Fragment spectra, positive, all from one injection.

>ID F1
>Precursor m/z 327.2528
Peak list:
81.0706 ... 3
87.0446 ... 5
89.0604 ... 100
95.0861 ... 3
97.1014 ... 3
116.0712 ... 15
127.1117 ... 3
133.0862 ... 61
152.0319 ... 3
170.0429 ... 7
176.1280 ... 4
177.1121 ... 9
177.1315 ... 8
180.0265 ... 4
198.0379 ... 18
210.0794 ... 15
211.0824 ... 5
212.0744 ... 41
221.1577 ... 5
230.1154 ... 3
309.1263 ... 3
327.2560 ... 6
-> Ion formula probably C19H35O4+. Eluted at 0.8 min. CE 25.

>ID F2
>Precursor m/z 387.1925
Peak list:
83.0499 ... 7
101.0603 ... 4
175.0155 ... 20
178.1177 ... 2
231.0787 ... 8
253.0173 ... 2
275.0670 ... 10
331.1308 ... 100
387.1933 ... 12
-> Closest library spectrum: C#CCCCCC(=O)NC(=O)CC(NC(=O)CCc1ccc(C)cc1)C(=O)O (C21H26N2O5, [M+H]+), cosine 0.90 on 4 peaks; too weak to name it. No formula scored well. Precursor loses C4H8 to 331.1308. By mass alone: 83.0499 C5H7O+. Eluted at 1.1 min. CE 25.

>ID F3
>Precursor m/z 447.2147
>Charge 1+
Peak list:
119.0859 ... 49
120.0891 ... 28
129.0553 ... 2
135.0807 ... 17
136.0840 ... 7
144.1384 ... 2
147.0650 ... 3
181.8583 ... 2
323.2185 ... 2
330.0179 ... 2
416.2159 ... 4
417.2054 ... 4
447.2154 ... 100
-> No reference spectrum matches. No formula scored well. By mass alone: 135.0807 C9H11O+, 119.0859 C9H11+. Eluted at 0.9 min. CE 25.

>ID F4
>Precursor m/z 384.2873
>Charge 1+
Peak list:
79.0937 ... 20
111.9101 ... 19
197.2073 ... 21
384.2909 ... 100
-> Composition C20H43KNO3+; not identified further. This ion alone may not settle the call. Eluted at 1.3 min. CE 25.

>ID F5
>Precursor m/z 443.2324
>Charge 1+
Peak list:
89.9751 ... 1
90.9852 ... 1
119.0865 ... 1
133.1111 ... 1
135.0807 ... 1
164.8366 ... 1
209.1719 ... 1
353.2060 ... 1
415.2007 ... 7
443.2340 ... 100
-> Assigned ions: 135.0807 C9H11O+, 119.0865 C9H11+. Composition C28H31N2O3+; not identified further. Eluted at 0.9 min. CE 25.

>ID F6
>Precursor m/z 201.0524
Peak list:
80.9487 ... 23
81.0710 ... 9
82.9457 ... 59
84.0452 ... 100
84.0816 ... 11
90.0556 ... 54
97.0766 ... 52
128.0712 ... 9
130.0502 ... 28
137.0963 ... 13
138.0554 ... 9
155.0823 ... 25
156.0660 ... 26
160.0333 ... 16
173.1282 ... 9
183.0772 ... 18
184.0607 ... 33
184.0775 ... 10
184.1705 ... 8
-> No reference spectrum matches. No formula scored well. By mass alone: 138.0554 C7H8NO2+, 130.0502 C5H8NO3+, 97.0766 C5H9N2+, 90.0556 C3H8NO2+, 84.0452 C4H6NO+. Eluted at 0.8 min. CE 25.

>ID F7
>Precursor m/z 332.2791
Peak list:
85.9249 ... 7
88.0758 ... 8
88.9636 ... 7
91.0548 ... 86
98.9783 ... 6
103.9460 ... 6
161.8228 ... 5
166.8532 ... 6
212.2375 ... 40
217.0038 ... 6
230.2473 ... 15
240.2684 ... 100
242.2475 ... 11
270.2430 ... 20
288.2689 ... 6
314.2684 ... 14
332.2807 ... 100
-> Ion formula probably C18H38NO4+. This scan alone may not settle the call. Eluted at 1.4 min. CE 25.
Possible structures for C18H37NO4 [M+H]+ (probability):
1-dodecyl-2-(hydroxymethyl)piperidine-3,4,5-triol, CCCCCCCCCCCCN1CC(O)C(O)C(O)C1CO, p=0.14
carboxymethyl-dodecyl-bis(2-hydroxyethyl)azanium, CCCCCCCCCCCC[N+](CCO)(CCO)CC(=O)[O-], p=0.07
something else, p=0.79

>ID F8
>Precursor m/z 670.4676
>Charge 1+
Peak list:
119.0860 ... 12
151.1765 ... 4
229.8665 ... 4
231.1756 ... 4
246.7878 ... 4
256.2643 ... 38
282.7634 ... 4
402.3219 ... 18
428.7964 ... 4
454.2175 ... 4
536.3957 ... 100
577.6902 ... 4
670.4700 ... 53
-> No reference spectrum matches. Candidate ion formulas, none certain: C40H64NO7+, score 0.84. Top candidate: [M+H]+ of C40H63NO7. Assuming C40H64NO7+: assigned ions: 536.3957 C31H54NO6+, 402.3219 C22H44NO5+, 256.2643 C16H34NO+, 119.0860 C9H11+. Eluted at 1.7 min. CE 25.

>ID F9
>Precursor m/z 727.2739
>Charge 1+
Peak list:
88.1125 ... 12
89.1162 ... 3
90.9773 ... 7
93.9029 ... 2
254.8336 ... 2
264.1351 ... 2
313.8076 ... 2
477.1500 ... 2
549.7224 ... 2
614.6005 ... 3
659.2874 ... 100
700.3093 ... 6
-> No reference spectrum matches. Candidate ion formulas, none certain: C40H40N4NaO8+, score 0.11. By mass alone: 88.1125 C5H14N+. Eluted at 2.1 min. CE 25.

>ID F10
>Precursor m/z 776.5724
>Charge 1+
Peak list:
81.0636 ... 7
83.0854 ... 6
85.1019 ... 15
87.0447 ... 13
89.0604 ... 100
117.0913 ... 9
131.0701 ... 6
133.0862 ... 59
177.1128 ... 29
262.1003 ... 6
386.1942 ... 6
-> Assigned ions: 177.1128 C8H17O4+, 133.0862 C6H13O3+, 89.0604 C4H9O2+. Ion formula probably C38H82NO14+. Eluted at 1.6 min. CE 25.
Possible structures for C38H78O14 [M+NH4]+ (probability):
CCCCCCCCCCCCOCCOCCOCCOCCOCCOCCOCCOCCOCCOCCOCCOCCOCCO, p=0.42
something else, p=0.58

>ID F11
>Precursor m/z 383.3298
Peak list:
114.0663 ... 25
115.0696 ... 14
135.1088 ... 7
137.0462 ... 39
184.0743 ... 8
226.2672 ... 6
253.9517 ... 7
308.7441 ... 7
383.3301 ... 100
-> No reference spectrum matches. No formula scored well. By mass alone: 137.0462 C5H5N4O+, 114.0663 C4H8N3O+. Eluted at 0.8 min. CE 25.

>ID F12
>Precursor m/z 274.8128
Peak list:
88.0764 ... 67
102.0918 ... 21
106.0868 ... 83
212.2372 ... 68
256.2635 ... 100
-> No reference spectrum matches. No formula scored well. The spectrum may be mixed. Eluted at 1.1 min. CE 25.

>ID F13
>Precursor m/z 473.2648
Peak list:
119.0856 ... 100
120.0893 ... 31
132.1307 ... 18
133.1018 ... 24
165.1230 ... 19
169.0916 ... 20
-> Ion formula probably C22H43NaO7P+. This ion alone may not settle the call. Eluted at 1.1 min. CE 25.

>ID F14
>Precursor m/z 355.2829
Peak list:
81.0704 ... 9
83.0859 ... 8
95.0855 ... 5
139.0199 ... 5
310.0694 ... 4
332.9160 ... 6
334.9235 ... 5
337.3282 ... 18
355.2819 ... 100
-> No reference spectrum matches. No formula scored well. By mass alone: 95.0855 C7H11+, 83.0859 C6H11+, 81.0704 C6H9+. Eluted at 2.3 min. CE 25.

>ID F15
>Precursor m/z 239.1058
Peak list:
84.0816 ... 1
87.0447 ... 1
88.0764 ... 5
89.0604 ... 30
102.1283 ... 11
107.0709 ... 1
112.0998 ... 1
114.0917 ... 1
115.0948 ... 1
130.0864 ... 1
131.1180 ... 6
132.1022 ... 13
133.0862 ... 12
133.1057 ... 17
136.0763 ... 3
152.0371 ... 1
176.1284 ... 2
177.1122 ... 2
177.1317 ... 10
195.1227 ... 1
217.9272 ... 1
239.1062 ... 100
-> Ion formula probably C8H19N2O4S+. The call may need more than this one scan. Eluted at 0.8 min. CE 25.
Possible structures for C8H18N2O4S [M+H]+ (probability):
4-(2-Hydroxyethyl)-1-piperazineethanesulfonic acid, O=S(=O)(O)CCN1CCN(CCO)CC1, p=0.35
something else, p=0.65

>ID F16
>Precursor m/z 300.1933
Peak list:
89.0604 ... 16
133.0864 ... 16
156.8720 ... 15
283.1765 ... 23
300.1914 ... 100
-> Composition C14H31KNO3+; not identified further. This ion alone may not settle the call. Eluted at 0.9 min. CE 25.

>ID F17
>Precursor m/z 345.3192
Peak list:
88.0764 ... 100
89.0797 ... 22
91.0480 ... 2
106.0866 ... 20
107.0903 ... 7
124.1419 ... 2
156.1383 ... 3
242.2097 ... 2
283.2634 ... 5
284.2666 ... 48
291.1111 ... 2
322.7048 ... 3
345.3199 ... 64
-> [M+H]+ of C20H41NO3; a weak lead is N,N-bis(2-hydroxyethyl)hexadecanamide, CCCCCCCCCCCCCCCC(=O)N(CCO)CCO or something close to it. Likely class: Fatty Acyls. What was isolated is the M+1 isotope of that ion. Eluted at 1.9 min. CE 25.

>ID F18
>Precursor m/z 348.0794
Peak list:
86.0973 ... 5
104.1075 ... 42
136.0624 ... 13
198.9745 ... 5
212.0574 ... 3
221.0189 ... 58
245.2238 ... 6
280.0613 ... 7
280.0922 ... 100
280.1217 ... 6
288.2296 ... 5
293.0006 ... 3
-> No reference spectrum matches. No formula scored well. By mass alone: 136.0624 C5H6N5+, 104.1075 C5H14NO+. Eluted at 0.8 min. CE 25.

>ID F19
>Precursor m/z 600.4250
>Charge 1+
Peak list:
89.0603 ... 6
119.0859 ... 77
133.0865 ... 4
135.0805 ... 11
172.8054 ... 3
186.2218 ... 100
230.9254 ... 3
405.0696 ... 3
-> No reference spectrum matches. No formula scored well. By mass alone: 119.0859 C9H11+, 89.0603 C4H9O2+. Eluted at 1.1 min. CE 25.

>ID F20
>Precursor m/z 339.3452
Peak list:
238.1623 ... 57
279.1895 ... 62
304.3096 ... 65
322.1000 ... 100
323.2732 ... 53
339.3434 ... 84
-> Composition C22H44NO+; not identified further. What was isolated is the M+1 isotope of that ion. Eluted at 0.8 min. CE 25.

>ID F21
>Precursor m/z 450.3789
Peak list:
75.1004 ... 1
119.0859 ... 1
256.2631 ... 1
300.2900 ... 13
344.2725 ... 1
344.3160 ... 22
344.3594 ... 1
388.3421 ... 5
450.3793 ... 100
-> Ion formula probably C24H52NO6+. The call may need more than this one scan. Eluted at 1.0 min. CE 25.

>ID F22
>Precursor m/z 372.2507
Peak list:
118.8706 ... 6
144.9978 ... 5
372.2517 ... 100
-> Ion formula probably C18H39KNO4+. This ion alone may not settle the call. Eluted at 0.9 min. CE 25.

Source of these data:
Mass spectrometer: Thermo Q Exactive Orbitrap
Run type: pooled QC
Method: positive ion mode
Run details: sample source: Renal cancer cells (RCC4) Factor Value[Ion; chromatography: Reversed phase; ACQUITY UPLC CSH C18 (150 x 2.1mm,1.7um); material: Renal cancer cells (RCC4)
Dataset: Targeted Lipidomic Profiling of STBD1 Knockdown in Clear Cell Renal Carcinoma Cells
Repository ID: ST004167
